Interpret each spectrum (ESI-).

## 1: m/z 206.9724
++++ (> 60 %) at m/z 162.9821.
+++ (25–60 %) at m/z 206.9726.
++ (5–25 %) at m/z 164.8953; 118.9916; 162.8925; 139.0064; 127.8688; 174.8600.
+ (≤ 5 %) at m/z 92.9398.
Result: Reads as inorganic or metal-containing ion. Eluted at 15.8 min. CE 25.

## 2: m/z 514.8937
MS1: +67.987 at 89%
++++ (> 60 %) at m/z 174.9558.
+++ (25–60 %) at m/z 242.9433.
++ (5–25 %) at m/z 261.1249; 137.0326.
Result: Reads as inorganic or metal-containing ion. Eluted at 15.8 min. CE 25.

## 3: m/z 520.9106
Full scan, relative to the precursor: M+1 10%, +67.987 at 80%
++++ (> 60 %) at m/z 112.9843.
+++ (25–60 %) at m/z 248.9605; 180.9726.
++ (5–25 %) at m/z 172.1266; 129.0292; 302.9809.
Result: Reads as inorganic or metal-containing ion. Eluted at 15.8 min. CE 25.

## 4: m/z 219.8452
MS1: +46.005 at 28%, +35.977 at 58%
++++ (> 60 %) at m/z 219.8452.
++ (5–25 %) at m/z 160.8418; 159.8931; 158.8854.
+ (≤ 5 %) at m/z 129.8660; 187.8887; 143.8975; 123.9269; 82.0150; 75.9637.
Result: Reads as inorganic or metal-containing ion. Eluted at 15.8 min. CE 25.

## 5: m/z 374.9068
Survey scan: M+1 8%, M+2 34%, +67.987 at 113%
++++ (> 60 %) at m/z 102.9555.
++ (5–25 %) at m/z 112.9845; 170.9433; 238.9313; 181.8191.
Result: Reads as salt cluster ion (C5H5O10ClNa5-). Eluted at 15.9 min. CE 25.

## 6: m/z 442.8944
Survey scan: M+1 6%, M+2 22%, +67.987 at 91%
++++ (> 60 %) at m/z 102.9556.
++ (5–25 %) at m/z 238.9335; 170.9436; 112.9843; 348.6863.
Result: Reads as inorganic or metal-containing ion. Eluted at 15.8 min. CE 25.

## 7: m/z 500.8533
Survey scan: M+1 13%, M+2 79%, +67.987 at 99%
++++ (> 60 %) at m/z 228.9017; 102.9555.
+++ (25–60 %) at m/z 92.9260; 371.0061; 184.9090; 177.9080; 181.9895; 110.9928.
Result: Reads as inorganic or metal-containing ion. Eluted at 15.8 min. CE 25.

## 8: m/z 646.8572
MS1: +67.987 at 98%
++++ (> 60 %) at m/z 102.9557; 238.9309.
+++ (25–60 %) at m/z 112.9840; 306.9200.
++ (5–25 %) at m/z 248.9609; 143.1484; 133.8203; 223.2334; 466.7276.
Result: Reads as inorganic or metal-containing ion. Eluted at 15.9 min. CE 25.

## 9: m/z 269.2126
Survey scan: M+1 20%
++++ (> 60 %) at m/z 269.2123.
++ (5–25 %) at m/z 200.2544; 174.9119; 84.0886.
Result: Ion formula probably C16H29O3-. This scan alone may not settle the call. Eluted at 15.9 min. CE 25.

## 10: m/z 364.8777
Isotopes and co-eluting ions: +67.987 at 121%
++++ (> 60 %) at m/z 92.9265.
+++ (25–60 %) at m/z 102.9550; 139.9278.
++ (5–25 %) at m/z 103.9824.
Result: Reads as inorganic or metal-containing ion. Eluted at 15.9 min. CE 25.

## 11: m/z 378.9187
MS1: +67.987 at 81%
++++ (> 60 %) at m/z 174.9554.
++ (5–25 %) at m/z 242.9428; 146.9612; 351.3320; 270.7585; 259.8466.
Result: Reads as inorganic or metal-containing ion. Eluted at 15.9 min. CE 25.

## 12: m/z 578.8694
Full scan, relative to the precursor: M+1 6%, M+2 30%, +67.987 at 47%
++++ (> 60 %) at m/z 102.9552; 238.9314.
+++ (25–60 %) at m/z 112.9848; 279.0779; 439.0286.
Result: Reads as inorganic or metal-containing ion. Eluted at 15.8 min. CE 25.

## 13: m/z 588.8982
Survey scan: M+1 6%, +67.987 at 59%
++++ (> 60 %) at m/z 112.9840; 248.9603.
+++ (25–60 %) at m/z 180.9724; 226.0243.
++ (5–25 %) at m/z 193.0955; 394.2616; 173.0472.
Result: Reads as inorganic or metal-containing ion. Eluted at 15.8 min. CE 25.

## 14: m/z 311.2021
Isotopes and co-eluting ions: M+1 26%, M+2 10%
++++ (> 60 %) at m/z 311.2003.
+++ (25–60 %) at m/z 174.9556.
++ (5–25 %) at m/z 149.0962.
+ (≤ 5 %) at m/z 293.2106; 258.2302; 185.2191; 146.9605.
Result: Ion formula probably C21H27O2-. Eluted at 15.9 min. CE 25.

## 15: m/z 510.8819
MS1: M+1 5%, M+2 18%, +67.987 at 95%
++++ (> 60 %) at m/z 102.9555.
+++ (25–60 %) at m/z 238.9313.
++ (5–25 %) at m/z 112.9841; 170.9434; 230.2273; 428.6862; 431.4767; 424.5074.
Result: Reads as inorganic or metal-containing ion. Eluted at 15.8 min. CE 25.

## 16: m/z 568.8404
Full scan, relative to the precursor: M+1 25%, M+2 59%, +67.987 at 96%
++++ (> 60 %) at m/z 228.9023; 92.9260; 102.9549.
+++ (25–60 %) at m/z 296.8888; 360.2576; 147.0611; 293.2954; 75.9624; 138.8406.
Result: Reads as inorganic or metal-containing ion. Eluted at 15.8 min. CE 25.

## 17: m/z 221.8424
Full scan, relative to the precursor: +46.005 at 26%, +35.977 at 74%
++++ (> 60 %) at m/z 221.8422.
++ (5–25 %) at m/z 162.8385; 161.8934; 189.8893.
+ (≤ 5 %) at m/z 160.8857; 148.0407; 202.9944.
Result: Reads as inorganic or metal-containing ion. Eluted at 15.9 min. CE 25.

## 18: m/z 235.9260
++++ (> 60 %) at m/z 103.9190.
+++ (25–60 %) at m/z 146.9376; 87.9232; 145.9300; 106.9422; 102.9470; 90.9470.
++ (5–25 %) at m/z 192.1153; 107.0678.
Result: Reads as inorganic or metal-containing ion. Eluted at 15.9 min. CE 25.

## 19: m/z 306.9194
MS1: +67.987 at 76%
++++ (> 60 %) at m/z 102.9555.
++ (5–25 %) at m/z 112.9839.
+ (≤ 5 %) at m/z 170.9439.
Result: Reads as inorganic or metal-containing ion. Eluted at 15.9 min. CE 25.

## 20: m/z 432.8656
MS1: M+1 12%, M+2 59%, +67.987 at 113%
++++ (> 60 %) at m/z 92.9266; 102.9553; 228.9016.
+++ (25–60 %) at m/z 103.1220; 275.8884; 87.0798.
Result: Reads as inorganic or metal-containing ion. This scan alone may not settle the call. Eluted at 15.9 min. CE 25.

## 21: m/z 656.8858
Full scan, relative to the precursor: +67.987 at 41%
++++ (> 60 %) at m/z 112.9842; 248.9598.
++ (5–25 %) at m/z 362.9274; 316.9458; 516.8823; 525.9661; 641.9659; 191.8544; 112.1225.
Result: Reads as inorganic or metal-containing ion. Eluted at 15.8 min. CE 25.

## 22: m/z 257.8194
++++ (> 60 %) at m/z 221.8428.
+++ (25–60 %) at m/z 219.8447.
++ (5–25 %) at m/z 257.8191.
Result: Reads as inorganic or metal-containing ion. Eluted at 15.8 min. CE 25.

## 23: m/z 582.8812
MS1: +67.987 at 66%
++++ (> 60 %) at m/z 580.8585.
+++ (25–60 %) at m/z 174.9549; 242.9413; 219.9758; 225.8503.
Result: Reads as inorganic or metal-containing ion. Eluted at 15.8 min. CE 25.

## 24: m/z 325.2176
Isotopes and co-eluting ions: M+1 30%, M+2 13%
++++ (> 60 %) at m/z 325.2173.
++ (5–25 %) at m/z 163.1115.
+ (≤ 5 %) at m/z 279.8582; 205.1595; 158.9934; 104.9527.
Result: Composition C22H29O2-; not identified further. This scan alone may not settle the call. Eluted at 15.8 min. CE 25.

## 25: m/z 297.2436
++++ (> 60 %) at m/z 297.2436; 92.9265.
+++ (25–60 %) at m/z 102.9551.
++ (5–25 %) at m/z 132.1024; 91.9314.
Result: Composition C18H33O3-; not identified further. The spectrum may be mixed. Eluted at 15.9 min. CE 25.

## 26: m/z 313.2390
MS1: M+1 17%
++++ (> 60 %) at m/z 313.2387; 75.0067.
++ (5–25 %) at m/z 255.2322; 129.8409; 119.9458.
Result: Ion formula probably C18H33O4-. This scan alone may not settle the call. Eluted at 15.9 min. CE 25.

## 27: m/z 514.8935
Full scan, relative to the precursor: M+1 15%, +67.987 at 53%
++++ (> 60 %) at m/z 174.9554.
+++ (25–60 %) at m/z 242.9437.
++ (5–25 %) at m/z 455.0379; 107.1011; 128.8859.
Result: Reads as inorganic or metal-containing ion. Eluted at 15.9 min. CE 25.

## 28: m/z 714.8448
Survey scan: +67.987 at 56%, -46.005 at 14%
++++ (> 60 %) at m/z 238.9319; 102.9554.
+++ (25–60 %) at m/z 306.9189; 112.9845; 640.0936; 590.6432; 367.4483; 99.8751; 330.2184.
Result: Reads as salt cluster ion (C10H10O20ClNa10-). Eluted at 15.8 min. CE 25.

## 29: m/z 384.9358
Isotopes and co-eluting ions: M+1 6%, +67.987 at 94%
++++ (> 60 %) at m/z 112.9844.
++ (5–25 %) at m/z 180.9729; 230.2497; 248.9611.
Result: Reads as salt cluster ion (C6O6F9Na2-). Eluted at 15.8 min. CE 25.

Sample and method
Source: Homo sapiens
MS platform: Thermo Q Exactive Orbitrap
Run details: blank injection
Study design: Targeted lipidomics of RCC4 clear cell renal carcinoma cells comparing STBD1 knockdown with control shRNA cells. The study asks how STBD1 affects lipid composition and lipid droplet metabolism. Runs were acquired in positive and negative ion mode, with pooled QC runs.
Extract: methanol-chloroform lipid extraction
Medium: DMEM with 10% fetal bovine serum
Genotype: control shRNA (shNC)
Strain: RCC4
Method: negative ion mode
Material: renal cancer cells
Project: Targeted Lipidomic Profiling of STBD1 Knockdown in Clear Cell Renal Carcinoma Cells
